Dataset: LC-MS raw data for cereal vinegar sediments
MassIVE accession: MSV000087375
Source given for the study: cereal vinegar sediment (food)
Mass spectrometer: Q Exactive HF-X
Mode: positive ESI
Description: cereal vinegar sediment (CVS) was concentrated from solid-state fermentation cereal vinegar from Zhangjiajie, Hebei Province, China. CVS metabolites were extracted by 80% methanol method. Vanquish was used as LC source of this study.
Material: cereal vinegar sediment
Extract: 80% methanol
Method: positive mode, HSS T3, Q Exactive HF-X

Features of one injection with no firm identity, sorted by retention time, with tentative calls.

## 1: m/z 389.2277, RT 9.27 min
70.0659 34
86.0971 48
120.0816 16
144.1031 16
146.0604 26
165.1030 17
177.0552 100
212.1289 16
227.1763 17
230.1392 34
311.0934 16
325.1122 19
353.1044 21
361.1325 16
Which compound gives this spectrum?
C18H33N2O7+; most likely C18H32N2O7 as [M+H]+. No structure assigned. Likely class: Carboxylic acids and derivatives. A better scan would help confirm this.
Peaks:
- m/z 70.0659 C4H8N+
- m/z 86.0971 C5H12N+
- m/z 120.0816 C8H10N+
- m/z 144.1031 C7H14NO2+
- m/z 146.0604 C9H8NO+
- m/z 165.1030 C9H13N2O+
- m/z 177.0552 C10H9O3+
- m/z 212.1289 C11H18NO3+
- m/z 227.1763 C12H23N2O2+
- m/z 230.1392 C11H20NO4+

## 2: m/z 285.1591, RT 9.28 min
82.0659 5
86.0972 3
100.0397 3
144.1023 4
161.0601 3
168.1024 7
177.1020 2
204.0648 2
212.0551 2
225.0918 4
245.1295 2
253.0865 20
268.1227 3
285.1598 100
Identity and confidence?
Tentative composition C17H21N2O2+.
Peaks:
- m/z 82.0659 C5H8N+
- m/z 86.0972 C5H12N+
- m/z 100.0397 C4H6NO2+
- m/z 144.1023 C7H14NO2+
- m/z 161.0601 C10H9O2+
- m/z 168.1024 C9H14NO2+
- m/z 225.0918 C15H13O2+ loss of C2H8N2
- m/z 245.1295 C14H17N2O2+ loss of C3H4
- m/z 285.1598 precursor

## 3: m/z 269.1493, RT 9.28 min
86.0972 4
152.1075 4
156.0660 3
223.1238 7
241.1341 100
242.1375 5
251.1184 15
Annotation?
Composition C13H21N2O4+; not identified further. This ion alone may not settle the call.

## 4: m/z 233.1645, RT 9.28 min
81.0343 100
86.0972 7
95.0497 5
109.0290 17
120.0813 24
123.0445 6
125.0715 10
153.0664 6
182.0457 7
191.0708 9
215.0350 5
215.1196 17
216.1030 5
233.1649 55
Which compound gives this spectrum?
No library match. Candidate ion formulas, none certain: C14H21N2O+, score 0.40. Small ions: 125.0715 C6H9N2O+, 120.0813 C8H10N+, 86.0972 C5H12N+, 81.0343 C5H5O+.

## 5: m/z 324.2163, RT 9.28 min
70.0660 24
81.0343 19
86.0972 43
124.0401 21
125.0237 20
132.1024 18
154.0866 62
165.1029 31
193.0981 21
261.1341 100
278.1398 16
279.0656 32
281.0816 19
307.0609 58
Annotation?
Composition C18H30NO4+; not identified further.

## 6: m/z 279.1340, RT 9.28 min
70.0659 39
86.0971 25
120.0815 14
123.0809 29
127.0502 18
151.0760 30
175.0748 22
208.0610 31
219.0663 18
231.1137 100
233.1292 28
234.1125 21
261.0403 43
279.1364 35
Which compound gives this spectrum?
C14H19N2O4+; most likely C14H18N2O4 as [M+H]+. No structure assigned.
Peaks:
- m/z 70.0659 C4H8N+
- m/z 86.0971 C5H12N+
- m/z 120.0815 C8H10N+
- m/z 123.0809 C8H11O+
- m/z 127.0502 C5H7N2O2+
- m/z 151.0760 C9H11O2+
- m/z 208.0610 C10H10NO4+ loss of C4H9N
- m/z 219.0663 C12H11O4+ loss of C2H8N2
- m/z 231.1137 C13H15N2O2+ loss of CH4O2
- m/z 233.1292 C13H17N2O2+ loss of CH2O2
- m/z 279.1364 precursor

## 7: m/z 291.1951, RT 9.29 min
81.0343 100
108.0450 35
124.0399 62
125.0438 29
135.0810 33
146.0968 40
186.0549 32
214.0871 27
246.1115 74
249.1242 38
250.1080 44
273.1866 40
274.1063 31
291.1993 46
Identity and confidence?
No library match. Formula: undetermined. Neutral losses: H2O to 273.1866. Small ions: 135.0810 C9H11O+, 81.0343 C5H5O+.

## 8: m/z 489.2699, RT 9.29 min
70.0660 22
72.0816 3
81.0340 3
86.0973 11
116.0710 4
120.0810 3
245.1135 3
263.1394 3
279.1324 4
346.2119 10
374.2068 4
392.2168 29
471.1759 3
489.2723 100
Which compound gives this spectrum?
Tentative composition C25H37N4O6+. The call may need more than this one scan.
Possible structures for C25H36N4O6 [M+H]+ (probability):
- 20% CC(C)CC(N)C(=O)N1CCCC1C(=O)NC(Cc1ccc(O)cc1)C(=O)N1CCCC1C(=O)O
- 3% CCC(C)C(N)C(=O)N1CCCC1C(=O)NC(Cc1ccc(O)cc1)C(=O)N1CCCC1C(=O)O (in silico)
- 77% none of these
Peaks:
- m/z 70.0660 C4H8N+
- m/z 72.0816 C4H10N+
- m/z 81.0340 C5H5O+
- m/z 86.0973 C5H12N+
- m/z 116.0710 C5H10NO2+
- m/z 120.0810 C8H10N+
- m/z 245.1135 C10H17N2O5+
- m/z 263.1394 C14H19N2O3+
- m/z 489.2723 precursor

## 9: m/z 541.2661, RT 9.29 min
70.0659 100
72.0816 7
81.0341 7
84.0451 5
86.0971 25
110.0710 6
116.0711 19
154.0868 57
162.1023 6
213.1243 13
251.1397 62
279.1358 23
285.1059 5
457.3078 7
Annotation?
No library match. Formula: undetermined. Small ions: 154.0868 C8H12NO2+, 116.0711 C5H10NO2+, 86.0971 C5H12N+, 84.0451 C4H6NO+, 81.0341 C5H5O+, 72.0816 C4H10N+, 70.0659 C4H8N+.

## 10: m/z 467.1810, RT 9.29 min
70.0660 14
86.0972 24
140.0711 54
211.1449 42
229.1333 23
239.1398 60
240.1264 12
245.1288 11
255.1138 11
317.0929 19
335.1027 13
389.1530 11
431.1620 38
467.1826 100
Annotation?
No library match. Formula: undetermined. Neutral losses: 2 H2O to 431.1620. Small ions: 140.0711 C7H10NO2+, 86.0972 C5H12N+.

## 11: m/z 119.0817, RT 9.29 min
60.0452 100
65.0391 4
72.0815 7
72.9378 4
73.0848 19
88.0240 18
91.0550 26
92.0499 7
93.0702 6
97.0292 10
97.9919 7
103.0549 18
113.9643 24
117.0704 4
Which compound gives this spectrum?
Tentative composition C4H11N2O2+. The call may need more than this one scan.

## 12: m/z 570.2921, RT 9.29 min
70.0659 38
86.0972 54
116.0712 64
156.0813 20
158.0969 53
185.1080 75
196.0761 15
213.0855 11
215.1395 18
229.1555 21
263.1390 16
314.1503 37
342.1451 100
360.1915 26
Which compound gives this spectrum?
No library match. Formula: undetermined. Small ions: 158.0969 C11H12N+, 156.0813 C11H10N+, 116.0712 C5H10NO2+, 86.0972 C5H12N+, 70.0659 C4H8N+.

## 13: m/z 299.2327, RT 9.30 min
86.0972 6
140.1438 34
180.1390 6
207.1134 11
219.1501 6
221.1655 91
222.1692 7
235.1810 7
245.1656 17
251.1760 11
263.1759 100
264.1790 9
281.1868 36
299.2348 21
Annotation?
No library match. Formula: undetermined. Small ions: 140.1438 C9H18N+, 86.0972 C5H12N+.

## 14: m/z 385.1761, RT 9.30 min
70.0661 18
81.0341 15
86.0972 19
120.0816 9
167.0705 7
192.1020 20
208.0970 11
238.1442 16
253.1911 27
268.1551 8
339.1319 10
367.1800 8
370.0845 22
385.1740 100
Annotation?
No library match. Formula: undetermined. Small ions: 120.0816 C8H10N+, 86.0972 C5H12N+, 81.0341 C5H5O+.

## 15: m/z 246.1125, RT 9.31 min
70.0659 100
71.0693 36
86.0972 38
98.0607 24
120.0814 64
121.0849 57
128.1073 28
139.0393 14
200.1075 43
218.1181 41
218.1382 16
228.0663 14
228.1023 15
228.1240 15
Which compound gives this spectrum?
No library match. Formula: undetermined. Neutral losses: H2O to 228.1023, CO to 218.1181, CH2O2 to 200.1075. Small ions: 139.0393 C7H7O3+, 120.0814 C8H10N+, 98.0607 C5H8NO+, 86.0972 C5H12N+, 70.0659 C4H8N+.

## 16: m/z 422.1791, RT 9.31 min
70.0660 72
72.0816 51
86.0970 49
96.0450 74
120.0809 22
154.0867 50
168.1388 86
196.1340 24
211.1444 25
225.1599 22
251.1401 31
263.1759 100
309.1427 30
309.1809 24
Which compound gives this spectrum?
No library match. Formula: undetermined. Small ions: 168.1388 C10H18NO+, 154.0867 C8H12NO2+, 120.0809 C8H10N+, 96.0450 C5H6NO+, 86.0970 C5H12N+, 72.0816 C4H10N+, 70.0660 C4H8N+.

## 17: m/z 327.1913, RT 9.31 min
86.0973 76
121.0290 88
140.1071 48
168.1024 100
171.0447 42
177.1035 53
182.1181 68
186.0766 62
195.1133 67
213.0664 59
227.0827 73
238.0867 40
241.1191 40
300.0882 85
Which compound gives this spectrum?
Tentative composition C16H27N2O5+.
Peaks:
- m/z 86.0973 C5H12N+
- m/z 121.0290 C7H5O2+
- m/z 140.1071 C8H14NO+
- m/z 168.1024 C9H14NO2+
- m/z 171.0447 C11H7O2+
- m/z 177.1035 C10H13N2O+
- m/z 182.1181 C10H16NO2+
- m/z 186.0766 C8H12NO4+
- m/z 195.1133 C10H15N2O2+
- m/z 241.1191 C11H17N2O4+ loss of C5H10O

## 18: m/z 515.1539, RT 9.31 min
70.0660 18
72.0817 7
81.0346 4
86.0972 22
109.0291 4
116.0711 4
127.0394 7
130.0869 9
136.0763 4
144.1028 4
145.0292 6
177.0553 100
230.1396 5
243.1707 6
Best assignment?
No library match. Formula: undetermined. Small ions: 130.0869 C6H12NO2+, 127.0394 C6H7O3+, 86.0972 C5H12N+, 70.0660 C4H8N+.

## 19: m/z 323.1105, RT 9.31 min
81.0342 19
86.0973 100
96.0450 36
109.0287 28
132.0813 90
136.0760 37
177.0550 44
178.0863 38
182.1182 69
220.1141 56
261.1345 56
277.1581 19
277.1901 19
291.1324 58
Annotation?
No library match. Formula: undetermined. Small ions: 136.0760 C8H10NO+, 132.0813 C9H10N+, 109.0287 C6H5O2+, 96.0450 C5H6NO+, 86.0973 C5H12N+, 81.0342 C5H5O+.

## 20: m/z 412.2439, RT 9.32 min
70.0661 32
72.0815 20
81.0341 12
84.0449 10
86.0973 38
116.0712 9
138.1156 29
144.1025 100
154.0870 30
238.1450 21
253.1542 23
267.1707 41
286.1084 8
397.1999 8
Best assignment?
[M+H]+ of C20H33N3O6; a weak lead is CCCNC(=O)C1OC1C(=O)NC(C(=O)N1CCCC1C(=O)OCC)C(C)CC or something close to it.
Possible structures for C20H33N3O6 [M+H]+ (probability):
- 11% CCCNC(=O)C1OC1C(=O)NC(C(=O)N1CCCC1C(=O)OCC)C(C)CC
- 89% none of these
Peaks:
- m/z 70.0661 C4H8N+
- m/z 72.0815 C4H10N+
- m/z 81.0341 C5H5O+
- m/z 84.0449 C4H6NO+
- m/z 86.0973 C5H12N+
- m/z 116.0712 C5H10NO2+
- m/z 144.1025 C7H14NO2+
- m/z 154.0870 C8H12NO2+
- m/z 238.1450 C13H20NO3+
- m/z 267.1707 C14H23N2O3+

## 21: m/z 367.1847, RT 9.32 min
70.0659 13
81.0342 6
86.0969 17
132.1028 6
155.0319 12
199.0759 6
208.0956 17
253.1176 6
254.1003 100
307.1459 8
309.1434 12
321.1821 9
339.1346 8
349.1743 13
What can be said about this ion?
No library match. Candidate ion formulas, none certain: C16H28N2NaO6+, score 0.10. Small ions: 132.1028 C6H14NO2+, 86.0969 C5H12N+, 81.0342 C5H5O+, 70.0659 C4H8N+.

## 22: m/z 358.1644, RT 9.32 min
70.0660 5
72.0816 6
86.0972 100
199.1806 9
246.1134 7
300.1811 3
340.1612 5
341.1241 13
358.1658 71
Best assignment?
Tentative composition C20H24NO5+. The call may need more than this one scan.
Peaks:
- m/z 70.0660 C4H8N+
- m/z 72.0816 C4H10N+
- m/z 86.0972 C5H12N+
- m/z 246.1134 C14H16NO3+
- m/z 358.1658 precursor

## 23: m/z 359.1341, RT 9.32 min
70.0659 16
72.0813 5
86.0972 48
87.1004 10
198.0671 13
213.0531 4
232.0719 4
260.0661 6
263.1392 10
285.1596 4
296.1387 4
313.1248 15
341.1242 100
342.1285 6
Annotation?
Tentative composition C17H19N4O5+.

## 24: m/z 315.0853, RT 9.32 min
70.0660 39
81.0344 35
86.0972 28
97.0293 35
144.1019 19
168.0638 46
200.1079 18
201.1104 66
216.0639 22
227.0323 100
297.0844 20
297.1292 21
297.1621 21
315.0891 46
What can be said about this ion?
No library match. Formula: undetermined. Small ions: 97.0293 C5H5O2+, 86.0972 C5H12N+, 81.0344 C5H5O+, 70.0660 C4H8N+.

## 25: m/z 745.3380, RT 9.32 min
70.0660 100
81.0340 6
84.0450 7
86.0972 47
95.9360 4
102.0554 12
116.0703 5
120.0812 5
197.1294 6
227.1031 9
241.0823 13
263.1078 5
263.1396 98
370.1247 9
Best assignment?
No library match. Candidate ion formulas, none certain: C34H53N2O16+, score 0.56. Assuming C34H53N2O16+: peaks explained: 370.1247 C27H16NO+, 263.1396 C14H19N2O3+, 263.1078 C18H15O2+, 241.0823 C10H13N2O5+, 227.1031 C10H15N2O4+, 197.1294 C10H17N2O2+, 120.0812 C8H10N+, 116.0703 C5H10NO2+, 102.0554 C4H8NO2+, 86.0972 C5H12N+, 84.0450 C4H6NO+, 81.0340 C5H5O+, 70.0660 C4H8N+.

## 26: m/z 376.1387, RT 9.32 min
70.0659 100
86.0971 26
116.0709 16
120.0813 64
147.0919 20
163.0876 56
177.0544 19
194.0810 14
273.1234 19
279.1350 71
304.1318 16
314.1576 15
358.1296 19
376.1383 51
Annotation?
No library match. Formula: undetermined. Neutral losses: H2O to 358.1296. Small ions: 147.0919 C9H11N2+, 120.0813 C8H10N+, 116.0709 C5H10NO2+, 86.0971 C5H12N+, 70.0659 C4H8N+.

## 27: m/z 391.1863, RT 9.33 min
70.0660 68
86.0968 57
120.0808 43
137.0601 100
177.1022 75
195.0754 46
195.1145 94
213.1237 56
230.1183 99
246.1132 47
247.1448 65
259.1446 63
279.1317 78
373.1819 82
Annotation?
Tentative composition C20H27N2O6+.
Peaks:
- m/z 70.0660 C4H8N+
- m/z 86.0968 C5H12N+
- m/z 120.0808 C8H10N+
- m/z 137.0601 C8H9O2+
- m/z 177.1022 C10H13N2O+
- m/z 195.1145 C10H15N2O2+
- m/z 213.1237 C10H17N2O3+
- m/z 230.1183 C14H16NO2+
- m/z 246.1132 C14H16NO3+
- m/z 247.1448 C14H19N2O2+
- m/z 259.1446 C15H19N2O2+

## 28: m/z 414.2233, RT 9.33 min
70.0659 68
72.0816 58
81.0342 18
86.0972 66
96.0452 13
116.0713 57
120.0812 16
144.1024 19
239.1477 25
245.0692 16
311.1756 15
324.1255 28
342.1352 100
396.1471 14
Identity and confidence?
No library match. Formula: undetermined. Small ions: 144.1024 C7H14NO2+, 120.0812 C8H10N+, 116.0713 C5H10NO2+, 96.0452 C5H6NO+, 86.0972 C5H12N+, 81.0342 C5H5O+, 72.0816 C4H10N+, 70.0659 C4H8N+.

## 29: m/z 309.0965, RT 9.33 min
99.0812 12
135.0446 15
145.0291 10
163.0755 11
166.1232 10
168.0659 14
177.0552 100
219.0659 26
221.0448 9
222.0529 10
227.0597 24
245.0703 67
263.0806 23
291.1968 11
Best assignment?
Probably not a sample metabolite as such: calcium adduct ion, CaC9H21N2O7+.
